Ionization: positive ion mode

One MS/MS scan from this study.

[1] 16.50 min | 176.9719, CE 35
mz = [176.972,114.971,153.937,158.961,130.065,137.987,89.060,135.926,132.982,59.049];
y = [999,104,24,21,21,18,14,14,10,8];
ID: Likely inorganic or metal-containing ion.
